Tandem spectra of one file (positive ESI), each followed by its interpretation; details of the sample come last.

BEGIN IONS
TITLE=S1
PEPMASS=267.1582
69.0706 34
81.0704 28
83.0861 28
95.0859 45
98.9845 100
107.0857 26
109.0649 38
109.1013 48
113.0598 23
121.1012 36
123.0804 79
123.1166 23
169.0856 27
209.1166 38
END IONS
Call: Best ion formula, uncertain: C13H24NaO4+. This spectrum alone may not be enough to confirm it. (p = 0.60). Retention 735 s.
Possible structures for C13H24O4 [M+Na]+ (probability): Brassylic acid, O=C(O)CCCCCCCCCCCC(=O)O: 0.19; CC(C)C(O)C1(C)CCC(C(=O)O)C(C)(C)O1: 0.03; none of these: 0.78

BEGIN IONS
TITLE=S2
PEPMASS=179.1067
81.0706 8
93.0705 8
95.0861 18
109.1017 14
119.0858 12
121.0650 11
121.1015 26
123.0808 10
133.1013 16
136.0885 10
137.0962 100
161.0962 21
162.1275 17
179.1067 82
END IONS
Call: Mass differences fit H2O to 161.0962, C2H2O to 137.0962, C2H4O2 to 119.0858. Ion C11H15O2+, likely [M+H]+ of C11H14O2; structure open. (p = 0.82). Retention 762 s.
Possible structures for C11H14O2 [M+H]+ (probability): 3-acetyl-2,4,4-trimethylcyclohexa-2,5-dien-1-one, CC(=O)C1=C(C)C(=O)C=CC1(C)C: 0.16; 2,6-dimethyl-6-(2-oxopropyl)cyclohexa-2,4-dien-1-one, CC(=O)CC1(C)C=CC=C(C)C1=O: 0.10; 5-acetyl-4,6,6-trimethylcyclohexa-2,4-dien-1-one, CC(=O)C1=C(C)C=CC(=O)C1(C)C: 0.07; none of these: 0.67

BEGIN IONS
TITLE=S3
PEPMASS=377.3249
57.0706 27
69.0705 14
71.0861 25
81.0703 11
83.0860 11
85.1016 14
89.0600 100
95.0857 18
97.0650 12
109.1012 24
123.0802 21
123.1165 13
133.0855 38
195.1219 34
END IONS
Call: Fragments with one fitting formula: 109.1012 C8H13+, 95.0857 C7H11+, 89.0600 C4H9O2+, 71.0861 C5H11+, 57.0706 C4H9+. Commonly read as 89.0600 (polyethylene glycol unit), though other structures fit. Retention 748 s.

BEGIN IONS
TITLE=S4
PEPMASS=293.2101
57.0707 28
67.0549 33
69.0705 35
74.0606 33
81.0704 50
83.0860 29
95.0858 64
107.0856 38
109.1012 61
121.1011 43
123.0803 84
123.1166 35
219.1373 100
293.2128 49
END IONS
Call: Fragments with one fitting formula: 109.1012 C8H13+, 107.0856 C8H11+, 95.0858 C7H11+, 81.0704 C6H9+, 69.0705 C5H9+. Retention 734 s.

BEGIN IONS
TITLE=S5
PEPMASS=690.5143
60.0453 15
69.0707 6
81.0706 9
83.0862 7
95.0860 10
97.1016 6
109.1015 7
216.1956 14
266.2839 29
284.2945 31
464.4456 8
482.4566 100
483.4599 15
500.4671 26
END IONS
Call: Best ion formula, uncertain: C37H72NO10+. This scan alone may not settle the call. Retention 736 s.

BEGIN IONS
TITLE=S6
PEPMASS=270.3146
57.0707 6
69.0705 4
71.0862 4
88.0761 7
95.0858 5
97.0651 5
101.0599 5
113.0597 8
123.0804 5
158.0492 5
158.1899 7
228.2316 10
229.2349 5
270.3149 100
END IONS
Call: Fragments with one fitting formula: 71.0862 C5H11+, 69.0705 C5H9+, 57.0707 C4H9+. Retention 735 s.

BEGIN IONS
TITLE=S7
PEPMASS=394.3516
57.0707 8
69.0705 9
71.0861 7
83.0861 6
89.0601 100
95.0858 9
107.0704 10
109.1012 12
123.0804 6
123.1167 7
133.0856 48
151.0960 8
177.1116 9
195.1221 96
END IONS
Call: Fragments with one fitting formula: 109.1012 C8H13+, 107.0704 C4H11O3+, 95.0858 C7H11+, 89.0601 C4H9O2+, 69.0705 C5H9+. Commonly read as 89.0601 (polyethylene glycol unit), though other structures fit. Retention 733 s.

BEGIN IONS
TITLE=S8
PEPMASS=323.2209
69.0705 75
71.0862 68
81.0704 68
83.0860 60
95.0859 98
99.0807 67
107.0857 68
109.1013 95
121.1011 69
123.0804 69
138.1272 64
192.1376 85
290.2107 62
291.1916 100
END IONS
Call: Fragment formulas: 109.1013 C8H13+, 95.0859 C7H11+, 69.0705 C5H9+. Best ion formula, uncertain: C19H31O4+. (p = 0.74). Retention 737 s.

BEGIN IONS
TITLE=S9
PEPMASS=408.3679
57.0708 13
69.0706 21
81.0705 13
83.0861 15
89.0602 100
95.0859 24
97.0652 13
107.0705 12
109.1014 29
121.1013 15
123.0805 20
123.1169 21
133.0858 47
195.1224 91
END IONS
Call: Best ion formula, uncertain: C22H50NO5+. This scan alone may not settle the call. (p = 0.58). Retention 739 s.
Possible structures for C22H46O5 [M+NH4]+ (probability): 2-[2-[2-(2-tetradecoxyethoxy)ethoxy]ethoxy]ethanol, CCCCCCCCCCCCCCOCCOCCOCCOCCO: 0.13; none of these: 0.87

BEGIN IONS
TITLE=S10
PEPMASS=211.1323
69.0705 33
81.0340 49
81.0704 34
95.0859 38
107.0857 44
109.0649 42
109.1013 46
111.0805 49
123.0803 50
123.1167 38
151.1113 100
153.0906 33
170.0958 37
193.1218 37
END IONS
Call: Mass differences fit H2O to 193.1218, C2H4O2 to 151.1113. Best ion formula, uncertain: C10H20NaO3+. This spectrum alone may not be enough to confirm it. (p = 0.73). Retention 733 s.

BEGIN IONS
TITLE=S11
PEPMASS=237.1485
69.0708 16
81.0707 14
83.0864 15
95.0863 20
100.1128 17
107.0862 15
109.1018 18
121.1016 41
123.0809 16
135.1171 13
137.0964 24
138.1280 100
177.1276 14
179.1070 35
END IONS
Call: Mass differences fit C2H4O2 to 177.1276. Fragments: 179.1070 C11H15O2+, 137.0964 C9H13O+. Ion C14H21O3+, likely [M+H]+ of C14H20O3; structure open. (p = 0.87). Retention 750 s.

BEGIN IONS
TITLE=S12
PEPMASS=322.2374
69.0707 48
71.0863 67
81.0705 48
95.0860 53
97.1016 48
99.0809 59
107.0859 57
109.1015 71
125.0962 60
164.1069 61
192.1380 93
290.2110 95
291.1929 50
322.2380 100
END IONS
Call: Mass differences fit CH4O to 290.2110. Fragments with one fitting formula: 109.1015 C8H13+, 107.0859 C8H11+, 95.0860 C7H11+, 81.0705 C6H9+, 71.0863 C5H11+. Retention 736 s.

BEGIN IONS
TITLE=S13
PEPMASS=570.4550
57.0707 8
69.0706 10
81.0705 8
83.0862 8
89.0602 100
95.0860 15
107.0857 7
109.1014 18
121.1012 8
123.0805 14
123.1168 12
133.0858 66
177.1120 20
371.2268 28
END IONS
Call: Fragments with one fitting formula: 123.1168 C9H15+, 109.1014 C8H13+, 95.0860 C7H11+, 89.0602 C4H9O2+, 69.0706 C5H9+. Commonly read as 89.0602 (polyethylene glycol unit), though other structures fit. Retention 737 s.

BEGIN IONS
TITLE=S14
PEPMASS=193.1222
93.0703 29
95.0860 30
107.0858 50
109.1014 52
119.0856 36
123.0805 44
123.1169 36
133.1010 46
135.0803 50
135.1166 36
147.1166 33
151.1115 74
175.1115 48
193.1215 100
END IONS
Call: Mass differences fit H2O to 175.1115, C2H2O to 151.1115, CH2O2 to 147.1166. Fragments with one fitting formula: 123.1169 C9H15+, 119.0856 C9H11+, 109.1014 C8H13+, 107.0858 C8H11+, 95.0860 C7H11+. Retention 738 s.

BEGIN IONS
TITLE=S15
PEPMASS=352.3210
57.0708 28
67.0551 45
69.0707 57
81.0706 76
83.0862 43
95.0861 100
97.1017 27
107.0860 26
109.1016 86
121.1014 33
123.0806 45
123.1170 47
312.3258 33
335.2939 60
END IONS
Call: Mass differences fit NH3 to 335.2939. Ion formula C22H42NO2+; adduct and structure open. This scan alone may not settle the call. (p = 0.94). Retention 744 s.

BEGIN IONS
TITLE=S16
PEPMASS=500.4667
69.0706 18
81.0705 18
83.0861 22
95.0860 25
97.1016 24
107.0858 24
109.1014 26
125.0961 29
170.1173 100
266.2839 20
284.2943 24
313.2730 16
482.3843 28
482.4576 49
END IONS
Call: Mass differences fit H2O to 482.4576. Best ion formula, uncertain: C30H62NO4+. This scan alone may not settle the call. (p = 0.61). Retention 739 s.

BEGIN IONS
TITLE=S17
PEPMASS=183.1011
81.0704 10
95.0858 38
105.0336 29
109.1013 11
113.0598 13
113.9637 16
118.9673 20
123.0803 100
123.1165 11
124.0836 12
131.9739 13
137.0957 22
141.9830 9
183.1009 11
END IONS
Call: Mass differences fit CH2O2 to 137.0957, C2H2O3 to 109.1013. Fragments with one fitting formula: 109.1013 C8H13+, 95.0858 C7H11+, 81.0704 C6H9+. Retention 735 s.

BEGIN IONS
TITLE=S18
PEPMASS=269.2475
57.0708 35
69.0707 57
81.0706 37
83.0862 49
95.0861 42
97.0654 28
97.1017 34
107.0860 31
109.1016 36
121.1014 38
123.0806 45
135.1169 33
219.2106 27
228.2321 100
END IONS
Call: Ion C17H33O2+, likely [M+H]+ of C17H32O2; structure open. (p = 0.86). Retention 755 s.

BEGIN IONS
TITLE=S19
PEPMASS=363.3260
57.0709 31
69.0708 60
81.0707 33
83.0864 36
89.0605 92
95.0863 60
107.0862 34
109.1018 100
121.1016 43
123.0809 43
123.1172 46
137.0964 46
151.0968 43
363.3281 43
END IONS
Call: Fragments with one fitting formula: 123.1172 C9H15+, 109.1018 C8H13+, 95.0863 C7H11+, 89.0605 C4H9O2+, 69.0708 C5H9+. Commonly read as 89.0605 (polyethylene glycol unit), though other structures fit. Retention 752 s.

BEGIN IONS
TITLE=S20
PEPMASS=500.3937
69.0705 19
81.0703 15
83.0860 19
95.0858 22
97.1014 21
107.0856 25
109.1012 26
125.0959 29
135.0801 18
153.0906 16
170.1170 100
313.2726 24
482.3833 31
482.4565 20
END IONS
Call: Mass differences fit H2O to 482.3833. Fragments with one fitting formula: 109.1012 C8H13+, 107.0856 C8H11+, 97.1014 C7H13+, 95.0858 C7H11+, 83.0860 C6H11+. Retention 733 s.

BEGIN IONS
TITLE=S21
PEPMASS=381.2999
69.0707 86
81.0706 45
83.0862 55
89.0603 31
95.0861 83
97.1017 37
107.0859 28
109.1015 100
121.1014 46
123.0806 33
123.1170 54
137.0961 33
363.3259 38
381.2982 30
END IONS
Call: Fragments: 109.1015 C8H13+, 95.0861 C7H11+, 83.0862 C6H11+, 69.0707 C5H9+. Best ion formula, uncertain: C23H41O4+. Retention 744 s.

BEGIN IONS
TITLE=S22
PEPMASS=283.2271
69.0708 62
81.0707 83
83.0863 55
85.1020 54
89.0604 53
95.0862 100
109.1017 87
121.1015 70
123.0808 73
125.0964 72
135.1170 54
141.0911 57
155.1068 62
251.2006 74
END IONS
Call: Mass differences fit CH4O to 251.2006. Fragment formulas: 109.1017 C8H13+, 95.0862 C7H11+, 81.0707 C6H9+. A weak lead: FA 16:2;O methyl ester, C17H30O3, [M+H]+. (p = 0.51). Retention 753 s.

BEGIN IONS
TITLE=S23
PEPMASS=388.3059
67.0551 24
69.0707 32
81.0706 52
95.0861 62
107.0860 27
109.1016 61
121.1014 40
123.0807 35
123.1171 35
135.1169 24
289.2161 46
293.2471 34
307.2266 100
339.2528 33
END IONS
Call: Fragments with one fitting formula: 123.1171 C9H15+, 109.1016 C8H13+, 95.0861 C7H11+, 81.0706 C6H9+, 69.0707 C5H9+. Retention 757 s.

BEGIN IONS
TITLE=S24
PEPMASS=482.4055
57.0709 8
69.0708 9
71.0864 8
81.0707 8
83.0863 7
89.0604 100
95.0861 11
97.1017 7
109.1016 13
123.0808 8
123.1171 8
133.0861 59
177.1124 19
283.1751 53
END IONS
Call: Fragment formulas: 123.1171 C9H15+, 109.1016 C8H13+, 95.0861 C7H11+, 71.0864 C5H11+, 69.0708 C5H9+, 57.0709 C4H9+. Ion C25H56NO7+, likely [M+NH4]+ of C25H52O7; structure open. (p = 0.85). Retention 757 s.
Possible structures for C25H52O7 [M+NH4]+ (probability): CCCCCCCCCCCCCOCCOCCOCCOCCOCCOCCO: 0.13; CCCCCCCCCCCC(C)OCCOCCOCCOCCOCCOCCO (in silico): 0.07; none of these: 0.80

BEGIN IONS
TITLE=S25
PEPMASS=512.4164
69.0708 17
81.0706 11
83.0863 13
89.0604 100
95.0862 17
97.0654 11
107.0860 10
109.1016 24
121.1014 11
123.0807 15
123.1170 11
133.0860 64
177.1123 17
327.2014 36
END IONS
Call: [M+NH4]+ of C26H54O8; a weak lead is Dodecylheptaglycol, CCCCCCCCCCCCOCCOCCOCCOCCOCCOCCOCCO or something close to it. This scan alone may not settle the call. (p = 0.57). Retention 756 s.
Possible structures for C26H54O8 [M+NH4]+ (probability): Dodecylheptaglycol, CCCCCCCCCCCCOCCOCCOCCOCCOCCOCCOCCO: 0.57; CCCCCCCC(CCCC)OCCOCCOCCOCCOCCOCCOCCO: 0.03; none of these: 0.40

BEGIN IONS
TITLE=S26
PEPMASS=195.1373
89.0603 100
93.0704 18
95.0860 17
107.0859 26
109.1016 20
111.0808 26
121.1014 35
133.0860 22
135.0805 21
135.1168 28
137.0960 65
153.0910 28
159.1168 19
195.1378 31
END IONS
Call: Mass differences fit 2 H2O to 159.1168, C3H6 to 153.0910, C2H4O2 to 135.1168. Fragments with one fitting formula: 109.1016 C8H13+, 107.0859 C8H11+, 95.0860 C7H11+, 93.0704 C7H9+, 89.0603 C4H9O2+. Commonly read as 89.0603 (polyethylene glycol unit), though other structures fit. Retention 748 s.

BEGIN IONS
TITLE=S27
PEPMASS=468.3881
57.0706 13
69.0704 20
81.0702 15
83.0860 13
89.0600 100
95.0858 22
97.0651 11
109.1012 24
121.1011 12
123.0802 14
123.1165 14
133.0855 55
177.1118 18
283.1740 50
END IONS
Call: Fragments with one fitting formula: 109.1012 C8H13+, 95.0858 C7H11+, 89.0600 C4H9O2+, 81.0702 C6H9+, 69.0704 C5H9+. Commonly read as 89.0600 (polyethylene glycol unit), though other structures fit. Retention 748 s.

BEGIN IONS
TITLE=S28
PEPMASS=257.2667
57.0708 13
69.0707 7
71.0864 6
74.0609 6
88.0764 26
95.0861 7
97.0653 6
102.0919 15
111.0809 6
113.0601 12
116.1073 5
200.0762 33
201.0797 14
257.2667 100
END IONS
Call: Fragments with one fitting formula: 57.0708 C4H9+. Retention 741 s.

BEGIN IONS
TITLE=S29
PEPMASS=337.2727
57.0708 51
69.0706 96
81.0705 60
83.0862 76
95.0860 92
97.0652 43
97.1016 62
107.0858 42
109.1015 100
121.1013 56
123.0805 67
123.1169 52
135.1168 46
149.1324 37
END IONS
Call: Fragments with one fitting formula: 109.1015 C8H13+, 97.1016 C7H13+, 95.0860 C7H11+, 83.0862 C6H11+, 69.0706 C5H9+. Retention 738 s.

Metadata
Source given for the study: environmental samples
Preparation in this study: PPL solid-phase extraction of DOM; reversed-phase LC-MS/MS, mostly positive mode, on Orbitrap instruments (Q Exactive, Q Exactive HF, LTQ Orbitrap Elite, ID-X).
Material: algae extract 45% in marine DOM
Extract: PPL solid-phase extraction
Method: laboratory 12
Project: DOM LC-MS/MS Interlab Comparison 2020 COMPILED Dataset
